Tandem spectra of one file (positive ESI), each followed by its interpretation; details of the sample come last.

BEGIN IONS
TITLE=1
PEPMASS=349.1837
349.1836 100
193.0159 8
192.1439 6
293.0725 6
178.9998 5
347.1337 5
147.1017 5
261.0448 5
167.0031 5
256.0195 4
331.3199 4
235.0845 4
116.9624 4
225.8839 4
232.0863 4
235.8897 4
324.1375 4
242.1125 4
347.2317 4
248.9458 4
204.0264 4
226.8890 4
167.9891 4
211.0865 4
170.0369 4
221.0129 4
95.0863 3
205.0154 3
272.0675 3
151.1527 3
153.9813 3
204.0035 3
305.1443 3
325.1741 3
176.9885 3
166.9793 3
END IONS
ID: Best ion formula, uncertain: C14H30NaO8+. This ion alone may not settle the call. Retention time: 2.0 min.

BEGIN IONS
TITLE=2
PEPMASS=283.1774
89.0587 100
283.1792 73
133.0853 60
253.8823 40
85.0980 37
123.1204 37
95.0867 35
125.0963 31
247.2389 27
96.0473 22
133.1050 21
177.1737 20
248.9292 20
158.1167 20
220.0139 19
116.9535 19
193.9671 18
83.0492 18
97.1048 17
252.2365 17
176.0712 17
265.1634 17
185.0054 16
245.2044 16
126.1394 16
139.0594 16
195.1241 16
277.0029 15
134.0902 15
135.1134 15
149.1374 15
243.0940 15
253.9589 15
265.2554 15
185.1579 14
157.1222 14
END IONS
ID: Small ions: 125.0963 C8H13O+, 89.0587 C4H9O2+, 83.0492 C5H7O+. Often a marker: 89.0587 (polyethylene glycol unit); isomers are possible. Formula: undetermined. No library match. Retention time: 1.5 min.

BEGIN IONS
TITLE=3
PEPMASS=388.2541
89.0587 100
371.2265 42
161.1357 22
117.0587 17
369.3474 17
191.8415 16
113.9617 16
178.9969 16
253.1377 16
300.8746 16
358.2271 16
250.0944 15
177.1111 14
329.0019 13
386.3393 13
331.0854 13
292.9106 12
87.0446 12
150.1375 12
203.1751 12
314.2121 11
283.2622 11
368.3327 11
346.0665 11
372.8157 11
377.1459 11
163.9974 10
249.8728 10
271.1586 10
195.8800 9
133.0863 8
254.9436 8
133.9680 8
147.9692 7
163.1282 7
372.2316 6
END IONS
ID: [M+NH4]+ of C16H34O9, probably Octaethylene glycol, OCCOCCOCCOCCOCCOCCOCCOCCO. Some main peaks are unassigned, so the spectrum may be mixed. Retention time: 1.9 min.

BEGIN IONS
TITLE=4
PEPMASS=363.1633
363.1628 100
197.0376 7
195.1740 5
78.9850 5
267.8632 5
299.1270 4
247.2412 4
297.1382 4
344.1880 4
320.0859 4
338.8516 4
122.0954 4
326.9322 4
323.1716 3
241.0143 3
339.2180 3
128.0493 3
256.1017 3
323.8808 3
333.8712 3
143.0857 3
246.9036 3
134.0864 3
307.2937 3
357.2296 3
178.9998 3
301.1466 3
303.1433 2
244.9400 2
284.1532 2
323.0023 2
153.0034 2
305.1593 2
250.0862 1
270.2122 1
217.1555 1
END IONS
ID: Neutral losses: C2H4O2 to 303.1433. Small ions: 143.0857 C11H11+, 128.0493 C9H6N+, 122.0954 C8H12N+. Formula: undetermined. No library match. Retention time: 2.0 min.

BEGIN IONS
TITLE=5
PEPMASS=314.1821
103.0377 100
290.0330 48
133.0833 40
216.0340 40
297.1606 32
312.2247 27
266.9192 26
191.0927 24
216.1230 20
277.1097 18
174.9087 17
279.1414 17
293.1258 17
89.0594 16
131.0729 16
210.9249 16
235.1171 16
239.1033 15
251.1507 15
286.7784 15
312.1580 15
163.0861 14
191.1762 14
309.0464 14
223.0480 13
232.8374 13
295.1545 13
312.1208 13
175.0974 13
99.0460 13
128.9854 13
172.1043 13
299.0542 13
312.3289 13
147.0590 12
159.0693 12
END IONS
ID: Small ions: 89.0594 C4H9O2+. Often a marker: 89.0594 (polyethylene glycol unit); isomers are possible. Formula: undetermined. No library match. Retention time: 1.8 min.

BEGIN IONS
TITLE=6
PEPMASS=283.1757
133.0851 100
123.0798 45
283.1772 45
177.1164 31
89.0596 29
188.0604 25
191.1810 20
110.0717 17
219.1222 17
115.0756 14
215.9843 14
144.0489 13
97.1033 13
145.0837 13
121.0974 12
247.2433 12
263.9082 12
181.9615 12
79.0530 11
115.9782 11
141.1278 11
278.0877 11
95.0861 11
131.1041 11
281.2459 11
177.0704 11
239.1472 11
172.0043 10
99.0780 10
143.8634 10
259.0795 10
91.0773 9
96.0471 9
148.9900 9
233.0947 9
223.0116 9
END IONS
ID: Tentatively Hexaethylene glycol, OCCOCCOCCOCCOCCOCCO (C12H26O7, [M+H]+). Retention time: 1.8 min.

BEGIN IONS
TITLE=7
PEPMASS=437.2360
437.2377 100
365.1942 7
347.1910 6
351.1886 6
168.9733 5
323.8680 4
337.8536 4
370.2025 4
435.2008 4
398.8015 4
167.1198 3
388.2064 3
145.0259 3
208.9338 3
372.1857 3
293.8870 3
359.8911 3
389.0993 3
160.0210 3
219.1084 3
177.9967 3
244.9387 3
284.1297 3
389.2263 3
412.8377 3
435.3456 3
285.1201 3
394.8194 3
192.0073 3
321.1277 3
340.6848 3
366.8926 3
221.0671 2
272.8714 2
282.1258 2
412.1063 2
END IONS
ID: Best ion formula, uncertain: C18H38NaO10+. This ion alone may not settle the call. Retention time: 1.5 min.

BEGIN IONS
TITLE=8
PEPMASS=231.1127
158.0958 100 C11H12N+ loss of C2H3NO2
168.0798 43 C12H10N+ loss of CH5NO2
214.0901 41
231.1150 39 C13H15N2O2+ precursor
143.0754 26
130.0605 20
188.0720 20
115.0523 16
144.0798 14 C10H10N+ loss of C3H5NO2
159.0968 11
165.0578 11 C12H7N+•
185.1068 10 C12H13N2+ loss of CH2O2
129.0693 10 C10H9+
148.9791 10
196.1200 10
83.0868 9
155.9706 8
206.9726 8
113.9609 8
189.9354 7
215.0315 7
82.0629 7
117.0608 5
192.1846 5
END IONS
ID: [M+H]+ of C13H14N2O2; a weak lead is Tetrahydroharman-3-carboxylic acid, CC1NC(C(=O)O)Cc2c1[nH]c1ccccc21 or something close to it. A better scan would help confirm this. Retention time: 2.0 min.
Structure candidates for C13H14N2O2 [M+H]+, most likely first: 39% Tetrahydroharman-3-carboxylic acid, CC1NC(C(=O)O)Cc2c1[nH]c1ccccc21 | 61% not listed

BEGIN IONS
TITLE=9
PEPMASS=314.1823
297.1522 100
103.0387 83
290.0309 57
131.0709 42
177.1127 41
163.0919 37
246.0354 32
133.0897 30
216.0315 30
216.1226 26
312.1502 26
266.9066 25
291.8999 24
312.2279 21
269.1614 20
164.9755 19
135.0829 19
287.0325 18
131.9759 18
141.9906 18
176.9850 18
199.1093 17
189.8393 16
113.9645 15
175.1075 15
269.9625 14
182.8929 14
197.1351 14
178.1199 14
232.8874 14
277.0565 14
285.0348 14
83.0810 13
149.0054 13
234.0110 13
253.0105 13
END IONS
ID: Neutral losses: CH3NO to 269.1614. Small ions: 103.0387 C4H7O3+. Formula: undetermined. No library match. Retention time: 1.8 min.

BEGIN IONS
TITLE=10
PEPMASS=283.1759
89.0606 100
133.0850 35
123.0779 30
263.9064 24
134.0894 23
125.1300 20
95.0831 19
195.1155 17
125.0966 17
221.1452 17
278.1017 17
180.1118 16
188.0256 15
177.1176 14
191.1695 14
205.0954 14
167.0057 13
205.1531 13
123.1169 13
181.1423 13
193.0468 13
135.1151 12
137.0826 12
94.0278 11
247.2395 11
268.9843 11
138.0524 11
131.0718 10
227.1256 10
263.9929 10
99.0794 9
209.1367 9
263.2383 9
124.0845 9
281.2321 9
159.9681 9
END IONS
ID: Composition C12H27O7+; not identified further. A better scan would help confirm this. Some main peaks are unassigned, so the spectrum may be mixed. Retention time: 1.9 min.

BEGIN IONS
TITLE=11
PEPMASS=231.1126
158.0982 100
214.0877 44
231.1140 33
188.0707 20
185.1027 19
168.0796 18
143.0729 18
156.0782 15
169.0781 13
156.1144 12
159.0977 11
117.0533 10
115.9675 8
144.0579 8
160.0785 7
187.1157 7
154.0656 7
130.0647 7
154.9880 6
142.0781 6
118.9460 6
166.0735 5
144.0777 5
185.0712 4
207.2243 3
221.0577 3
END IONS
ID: Composition C13H15N2O2+; not identified further. A better scan would help confirm this. Some main peaks are unassigned, so the spectrum may be mixed. Retention time: 2.0 min.

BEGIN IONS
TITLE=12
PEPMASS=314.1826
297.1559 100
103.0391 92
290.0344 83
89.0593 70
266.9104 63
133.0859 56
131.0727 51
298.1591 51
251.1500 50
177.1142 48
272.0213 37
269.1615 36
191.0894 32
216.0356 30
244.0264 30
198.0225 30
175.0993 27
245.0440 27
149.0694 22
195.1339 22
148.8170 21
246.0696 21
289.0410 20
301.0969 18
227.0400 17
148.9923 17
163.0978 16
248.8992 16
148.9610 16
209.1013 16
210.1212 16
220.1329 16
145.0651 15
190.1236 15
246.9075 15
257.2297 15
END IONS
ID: Neutral losses: NH3 to 297.1559, CH3NO to 269.1615. Small ions: 133.0859 C6H13O3+, 103.0391 C4H7O3+, 89.0593 C4H9O2+. Often a marker: 133.0859 (polyethylene glycol unit), 89.0593 (polyethylene glycol unit); isomers are possible. Formula: undetermined. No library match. Retention time: 1.8 min.

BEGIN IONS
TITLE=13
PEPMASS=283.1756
89.0591 100 C4H9O2+ from *CCOCCO
133.0864 70 C6H13O3+ from *CCOCCOCCO
123.0800 18 C8H11O+
110.0734 12
107.0706 9 C4H11O3+ from *OCCOCCO
134.0887 7
239.1498 7 C10H23O6+ loss of C2H4O
97.0983 7
111.0828 7
186.0287 7
83.0875 7
238.8951 6
251.1053 6
82.0641 6
110.1073 6
177.1073 6
195.1210 6
81.0693 6 C6H9+
124.0854 6
103.0737 6
265.2552 5
199.1696 5
177.0189 5
223.0868 5
247.2427 5
151.0994 4
176.0907 4
186.1105 4
221.0116 4
275.1482 4
87.0465 4
278.0953 4
166.9794 4
85.1019 4
107.0889 4
253.1192 4
END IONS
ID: [M+H]+ of C12H26O7, probably Hexaethylene glycol, OCCOCCOCCOCCOCCOCCO. Likely class: Organooxygen compounds. Retention time: 2.0 min.
Structure candidates for C12H26O7 [M+H]+, most likely first: 74% Hexaethylene glycol, OCCOCCOCCOCCOCCOCCO | 26% not listed

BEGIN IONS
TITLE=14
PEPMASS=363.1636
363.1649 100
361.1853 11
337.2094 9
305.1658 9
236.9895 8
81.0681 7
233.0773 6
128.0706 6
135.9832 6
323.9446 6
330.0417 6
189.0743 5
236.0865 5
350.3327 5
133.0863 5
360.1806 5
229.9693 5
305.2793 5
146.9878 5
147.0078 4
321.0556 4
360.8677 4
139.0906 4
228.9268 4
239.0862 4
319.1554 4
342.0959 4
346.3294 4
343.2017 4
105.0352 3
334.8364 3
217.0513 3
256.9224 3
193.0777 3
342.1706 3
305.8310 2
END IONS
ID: Small ions: 133.0863 C6H13O3+, 128.0706 C6H10NO2+. Often a marker: 133.0863 (polyethylene glycol unit); isomers are possible. Formula: undetermined. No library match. Retention time: 2.0 min.

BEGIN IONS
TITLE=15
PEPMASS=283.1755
89.0591 100 C4H9O2+
133.0867 74
177.1114 28 C8H17O4+
283.1768 27 C12H27O7+ precursor
123.0781 13
110.0690 9
239.1474 9 C10H23O6+ loss of C2H4O
131.9781 8
197.9811 8
215.1990 7
265.0815 7
125.1282 6
111.0828 6
105.0733 6
191.1806 6
83.0873 5
125.0943 5
178.1276 5
199.1686 5
106.0750 5
107.0720 5
124.0868 5
169.0996 5
90.0628 5
95.0861 4 C7H11+
135.1347 4
157.1250 4
166.0856 4
192.9471 4
131.0721 4
272.9832 4
112.9187 4
151.0980 4
97.0620 4
238.1395 4
219.8801 3
END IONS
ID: Tentatively Hexaethylene glycol, OCCOCCOCCOCCOCCOCCO (C12H26O7, [M+H]+). A better scan would help confirm this. Retention time: 2.0 min.
Structure candidates for C12H26O7 [M+H]+, most likely first: 54% Hexaethylene glycol, OCCOCCOCCOCCOCCOCCO | 4% CC(OCCOCCO)OC(C)OCCOCCO | 42% not listed

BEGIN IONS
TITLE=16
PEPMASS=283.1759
89.0598 100 C4H9O2+
133.0860 64 C6H13O3+
177.1123 28 C8H17O4+
110.0734 25
107.0683 22
239.1539 20
123.0766 14
146.0637 12
196.1198 12
95.0854 12 C7H11+
248.0527 12
139.1171 11
145.0789 11
283.1761 10 C12H27O7+ precursor
149.1197 10
83.0518 9
90.0643 9
134.0882 8
189.0532 8
83.0836 8
195.1137 8
97.9691 8
169.9331 8
253.1039 8
263.9054 8
151.1076 7
257.0012 7
85.1008 7 C6H13+
265.2448 7
188.0725 7
258.0840 7
145.0943 7
205.9206 7
265.1697 6
244.8815 6
265.1170 6
END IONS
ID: Tentatively Hexaethylene glycol, OCCOCCOCCOCCOCCOCCO (C12H26O7, [M+H]+). Likely class: Organooxygen compounds. Retention time: 2.0 min.
Structure candidates for C12H26O7 [M+H]+, most likely first: 58% Hexaethylene glycol, OCCOCCOCCOCCOCCOCCO | 42% not listed

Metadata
Organism: Homo sapiens
MS platform: maXis
Run details: method: maXis QTOF LC-MS; treatment: diet with fewer than 10 types of plants
Title: American Gut Project - Subset of High vs Low Plant Eaters - MZmine Processing for FBMN
Accession: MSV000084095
